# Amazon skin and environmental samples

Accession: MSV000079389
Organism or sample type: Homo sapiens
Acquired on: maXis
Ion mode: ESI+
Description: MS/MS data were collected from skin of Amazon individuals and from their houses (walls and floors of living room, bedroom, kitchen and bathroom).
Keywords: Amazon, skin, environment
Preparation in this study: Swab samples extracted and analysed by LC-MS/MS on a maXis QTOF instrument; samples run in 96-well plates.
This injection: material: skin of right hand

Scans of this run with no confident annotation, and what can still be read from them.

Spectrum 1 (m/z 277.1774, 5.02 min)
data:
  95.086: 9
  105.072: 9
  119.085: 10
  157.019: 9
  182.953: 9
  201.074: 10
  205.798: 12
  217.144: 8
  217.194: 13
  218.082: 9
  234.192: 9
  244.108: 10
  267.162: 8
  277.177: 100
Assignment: Ion formula probably C15H26NaO3+.

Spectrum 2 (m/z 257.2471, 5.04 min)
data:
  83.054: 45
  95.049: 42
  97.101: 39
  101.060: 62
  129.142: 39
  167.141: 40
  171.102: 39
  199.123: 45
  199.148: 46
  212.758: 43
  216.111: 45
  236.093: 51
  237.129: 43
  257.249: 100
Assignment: Low-mass fragments fit 101.060 C5H9O2+, 97.101 C7H13+.

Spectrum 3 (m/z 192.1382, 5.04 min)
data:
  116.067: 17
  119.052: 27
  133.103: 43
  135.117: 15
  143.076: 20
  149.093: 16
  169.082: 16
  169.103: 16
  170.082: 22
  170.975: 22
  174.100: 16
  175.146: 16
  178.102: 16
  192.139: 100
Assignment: Ion formula probably C12H18NO+. Some main peaks are unassigned, so the spectrum may be mixed.

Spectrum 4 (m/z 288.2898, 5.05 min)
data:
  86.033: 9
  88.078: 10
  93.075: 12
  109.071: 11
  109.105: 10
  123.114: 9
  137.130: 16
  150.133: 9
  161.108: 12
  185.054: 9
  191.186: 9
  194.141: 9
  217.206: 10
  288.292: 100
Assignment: Ion formula probably C17H38NO2+.

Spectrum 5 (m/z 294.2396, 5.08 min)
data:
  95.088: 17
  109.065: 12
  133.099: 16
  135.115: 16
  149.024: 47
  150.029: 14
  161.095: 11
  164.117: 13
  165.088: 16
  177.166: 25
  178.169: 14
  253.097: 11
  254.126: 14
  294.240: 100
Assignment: Ion formula probably C16H33NNaO2+. This ion alone may not settle the call.

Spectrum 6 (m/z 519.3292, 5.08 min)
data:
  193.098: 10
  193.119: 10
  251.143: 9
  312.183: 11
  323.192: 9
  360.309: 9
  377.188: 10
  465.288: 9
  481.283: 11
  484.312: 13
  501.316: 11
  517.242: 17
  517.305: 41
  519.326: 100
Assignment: Ion formula probably C28H48NaO7+.

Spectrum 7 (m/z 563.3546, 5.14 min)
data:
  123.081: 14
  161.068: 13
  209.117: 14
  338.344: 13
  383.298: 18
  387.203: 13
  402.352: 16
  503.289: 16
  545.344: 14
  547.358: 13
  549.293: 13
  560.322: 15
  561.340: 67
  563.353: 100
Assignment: Ion formula probably C30H52NaO8+. This ion alone may not settle the call.

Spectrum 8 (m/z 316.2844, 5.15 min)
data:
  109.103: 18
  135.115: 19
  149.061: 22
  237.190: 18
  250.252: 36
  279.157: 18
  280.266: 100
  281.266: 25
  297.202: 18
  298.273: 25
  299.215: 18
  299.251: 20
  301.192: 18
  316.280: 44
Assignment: Composition C18H38NO3+; not identified further. A better scan would help confirm this. Some main peaks are unassigned, so the spectrum may be mixed.

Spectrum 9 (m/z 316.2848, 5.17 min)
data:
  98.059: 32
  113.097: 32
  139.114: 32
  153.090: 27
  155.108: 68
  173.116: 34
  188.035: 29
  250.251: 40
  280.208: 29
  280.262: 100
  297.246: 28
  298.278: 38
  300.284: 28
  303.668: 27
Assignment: Composition C18H38NO3+; not identified further. Some main peaks are unassigned, so the spectrum may be mixed.

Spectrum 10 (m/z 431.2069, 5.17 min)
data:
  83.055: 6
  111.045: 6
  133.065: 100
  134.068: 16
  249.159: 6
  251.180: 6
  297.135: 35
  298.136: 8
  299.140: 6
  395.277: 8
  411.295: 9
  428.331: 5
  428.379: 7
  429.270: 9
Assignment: Ion formula probably C24H31O7+.
Peak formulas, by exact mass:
  297.135 = C15H21O6+ loss of C9H10O
  251.180 = C19H23+ loss of C5H8O7
  133.065 = C9H9O+
  111.045 = C6H7O2+

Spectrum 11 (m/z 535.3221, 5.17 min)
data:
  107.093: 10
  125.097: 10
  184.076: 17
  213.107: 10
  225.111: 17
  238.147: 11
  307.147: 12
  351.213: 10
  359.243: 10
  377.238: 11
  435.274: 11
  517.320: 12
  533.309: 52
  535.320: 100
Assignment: Not annotated.

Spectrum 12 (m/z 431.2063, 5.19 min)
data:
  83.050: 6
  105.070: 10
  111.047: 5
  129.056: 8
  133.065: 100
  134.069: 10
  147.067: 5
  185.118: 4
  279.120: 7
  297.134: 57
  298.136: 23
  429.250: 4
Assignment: Ion formula probably C24H31O7+.
Peak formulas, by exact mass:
  297.134 = C15H21O6+ loss of C9H10O
  185.118 = C10H17O3+
  133.065 = C9H9O+
  105.070 = C8H9+
  83.050 = C5H7O+

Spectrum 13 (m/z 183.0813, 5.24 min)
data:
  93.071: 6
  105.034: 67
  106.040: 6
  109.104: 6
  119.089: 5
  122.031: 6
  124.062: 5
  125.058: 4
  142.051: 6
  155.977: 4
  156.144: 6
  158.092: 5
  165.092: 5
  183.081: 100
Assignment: Likely Benzophenone, O=C(c1ccccc1)c1ccccc1 (C13H10O, [M+H]+). Class: Benzene and substituted derivatives. A better scan would help confirm this.
Possible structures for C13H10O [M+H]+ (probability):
  Benzophenone, O=C(c1ccccc1)c1ccccc1 86%
  not listed 14%
Peak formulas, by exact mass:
  183.081 = C13H11O+ (precursor)
  105.034 = C7H5O+ benzoyl

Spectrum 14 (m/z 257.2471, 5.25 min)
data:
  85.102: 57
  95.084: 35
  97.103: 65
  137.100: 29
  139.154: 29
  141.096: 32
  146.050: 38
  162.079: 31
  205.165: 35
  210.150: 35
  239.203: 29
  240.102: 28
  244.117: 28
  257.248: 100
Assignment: Ion formula probably C16H33O2+. Some main peaks are unassigned, so the spectrum may be mixed.

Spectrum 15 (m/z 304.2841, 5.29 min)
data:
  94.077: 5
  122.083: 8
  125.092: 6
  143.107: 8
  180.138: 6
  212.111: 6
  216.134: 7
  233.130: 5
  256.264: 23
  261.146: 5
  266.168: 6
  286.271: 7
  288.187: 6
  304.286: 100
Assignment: Ion formula probably C17H38NO3+. A better scan would help confirm this.

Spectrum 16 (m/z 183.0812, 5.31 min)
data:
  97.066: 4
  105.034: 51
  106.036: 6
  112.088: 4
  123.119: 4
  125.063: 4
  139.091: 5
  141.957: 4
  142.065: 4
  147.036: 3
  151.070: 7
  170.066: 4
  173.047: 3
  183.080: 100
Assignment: [M+H]+ of C13H10O; best candidate, uncertain: Benzophenone, O=C(c1ccccc1)c1ccccc1.
Possible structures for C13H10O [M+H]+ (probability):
  Benzophenone, O=C(c1ccccc1)c1ccccc1 62%
  not listed 38%
Peak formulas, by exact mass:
  183.080 = C13H11O+ (precursor)
  105.034 = C7H5O+ loss of C6H6

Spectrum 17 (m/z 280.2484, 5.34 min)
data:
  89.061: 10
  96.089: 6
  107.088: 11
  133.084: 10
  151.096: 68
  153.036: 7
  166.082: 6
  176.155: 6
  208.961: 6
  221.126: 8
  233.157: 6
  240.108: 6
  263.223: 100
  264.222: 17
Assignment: Ion formula probably C14H34NO4+. This ion alone may not settle the call.
Peak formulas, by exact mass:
  263.223 = C14H31O4+ loss of NH3
  151.096 = C6H15O4+ loss of C8H19N

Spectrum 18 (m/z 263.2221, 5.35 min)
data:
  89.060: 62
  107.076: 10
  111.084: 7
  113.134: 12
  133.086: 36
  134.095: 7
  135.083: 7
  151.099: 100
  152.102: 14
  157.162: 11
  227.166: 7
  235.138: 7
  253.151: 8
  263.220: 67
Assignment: Low-mass fragments fit 133.086 C6H13O3+, 113.134 C8H17+, 89.060 C4H9O2+.

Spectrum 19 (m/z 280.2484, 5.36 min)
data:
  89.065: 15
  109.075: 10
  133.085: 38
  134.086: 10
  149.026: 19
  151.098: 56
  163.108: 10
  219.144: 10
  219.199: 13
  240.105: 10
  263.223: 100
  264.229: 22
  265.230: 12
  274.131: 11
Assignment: Ion formula probably C14H34NO4+. This ion alone may not settle the call.

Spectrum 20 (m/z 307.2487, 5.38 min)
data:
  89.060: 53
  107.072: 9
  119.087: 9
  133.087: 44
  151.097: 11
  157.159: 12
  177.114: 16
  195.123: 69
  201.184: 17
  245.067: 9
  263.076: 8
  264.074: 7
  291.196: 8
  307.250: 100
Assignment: Ion C16H35O5+, likely [M+H]+ of C16H34O5; structure open. Class: Organooxygen compounds. A better scan would help confirm this.
Possible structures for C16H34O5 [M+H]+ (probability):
  CCCCCCCCOCCOCCOCCOCCO 41%
  2-[2-[2-[2-(3-methylheptoxy)ethoxy]ethoxy]ethoxy]ethanol, CCCCC(C)CCOCCOCCOCCOCCO 3%
  2-[2-[2-[2-(2-methylheptoxy)ethoxy]ethoxy]ethoxy]ethanol, CCCCCC(C)COCCOCCOCCOCCO 3%
  not listed 53%
Peak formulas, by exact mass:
  307.250 = C16H35O5+ (precursor)
  195.123 = C8H19O5+ loss of C8H16
  157.159 = C10H21O+ loss of C6H14O4
  151.097 = C6H15O4+ loss of C10H20O
  133.087 = C6H13O3+ loss of C10H22O2
  89.060 = C4H9O2+

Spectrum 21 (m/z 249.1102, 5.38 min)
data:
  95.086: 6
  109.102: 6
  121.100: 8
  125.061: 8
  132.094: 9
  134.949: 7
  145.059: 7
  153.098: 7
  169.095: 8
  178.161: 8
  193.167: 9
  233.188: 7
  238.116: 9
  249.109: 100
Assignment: Ion formula probably C12H18NaO4+.

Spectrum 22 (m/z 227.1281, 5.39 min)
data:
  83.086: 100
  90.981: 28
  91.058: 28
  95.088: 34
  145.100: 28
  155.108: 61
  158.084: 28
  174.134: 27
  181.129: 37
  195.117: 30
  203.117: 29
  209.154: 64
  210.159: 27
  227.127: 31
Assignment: Ion C12H19O4+, likely [M+H]+ of C12H18O4; structure open. Some main peaks are unassigned, so the spectrum may be mixed.

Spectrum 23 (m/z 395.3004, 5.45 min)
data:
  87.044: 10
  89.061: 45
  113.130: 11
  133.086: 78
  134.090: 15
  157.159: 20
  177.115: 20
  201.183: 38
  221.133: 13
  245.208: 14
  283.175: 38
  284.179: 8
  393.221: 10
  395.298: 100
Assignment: Ion C20H43O7+, likely [M+H]+ of C20H42O7; structure open. A better scan would help confirm this.
Possible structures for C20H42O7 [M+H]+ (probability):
  CCCCCCCCOCCOCCOCCOCCOCCOCCO 28%
  CCCCCCC(C)OCCOCCOCCOCCOCCOCCO 4%
  CCCC(CCC)COCCOCCOCCOCCOCCOCCO 3%
  CCCCC(CC)COCCOCCOCCOCCOCCOCCO 3%
  not listed 62%
Peak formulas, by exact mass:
  395.298 = C20H43O7+ (precursor)
  283.175 = C12H27O7+ loss of C8H16
  157.159 = C10H21O+
  133.086 = C6H13O3+
  89.061 = C4H9O2+
  87.044 = C4H7O2+

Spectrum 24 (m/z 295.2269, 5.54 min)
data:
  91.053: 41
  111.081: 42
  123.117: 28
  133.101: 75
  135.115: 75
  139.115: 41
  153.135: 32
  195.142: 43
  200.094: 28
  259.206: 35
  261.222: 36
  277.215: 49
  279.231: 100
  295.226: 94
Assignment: Composition C18H31O3+; not identified further.

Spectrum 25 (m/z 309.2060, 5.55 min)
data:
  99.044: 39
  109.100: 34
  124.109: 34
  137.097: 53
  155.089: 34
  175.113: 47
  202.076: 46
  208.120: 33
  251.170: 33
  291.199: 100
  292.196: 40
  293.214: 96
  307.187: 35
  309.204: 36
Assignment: Ion formula probably C18H29O4+. A better scan would help confirm this. Some main peaks are unassigned, so the spectrum may be mixed.

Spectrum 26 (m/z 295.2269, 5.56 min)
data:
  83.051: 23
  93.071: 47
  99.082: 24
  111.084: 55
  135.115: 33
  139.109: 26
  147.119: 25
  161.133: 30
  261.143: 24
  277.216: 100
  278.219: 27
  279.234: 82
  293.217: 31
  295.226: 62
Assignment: Composition C18H31O3+; not identified further. Some main peaks are unassigned, so the spectrum may be mixed.

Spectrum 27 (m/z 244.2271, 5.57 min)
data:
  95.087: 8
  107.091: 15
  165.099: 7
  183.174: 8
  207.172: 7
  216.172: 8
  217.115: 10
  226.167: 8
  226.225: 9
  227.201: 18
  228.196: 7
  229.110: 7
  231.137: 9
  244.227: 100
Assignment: Composition C14H30NO2+; not identified further.

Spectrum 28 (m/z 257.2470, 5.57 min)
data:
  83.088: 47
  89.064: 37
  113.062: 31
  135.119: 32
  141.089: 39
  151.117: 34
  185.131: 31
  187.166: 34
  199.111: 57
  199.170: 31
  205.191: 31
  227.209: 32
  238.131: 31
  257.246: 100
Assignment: Ion formula probably C16H33O2+. A better scan would help confirm this. Some main peaks are unassigned, so the spectrum may be mixed.

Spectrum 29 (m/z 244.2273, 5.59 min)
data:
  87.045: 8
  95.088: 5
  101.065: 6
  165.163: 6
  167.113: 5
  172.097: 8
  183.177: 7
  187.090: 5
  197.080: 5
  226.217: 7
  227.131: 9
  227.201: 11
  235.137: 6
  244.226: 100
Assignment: Composition C14H30NO2+; not identified further.
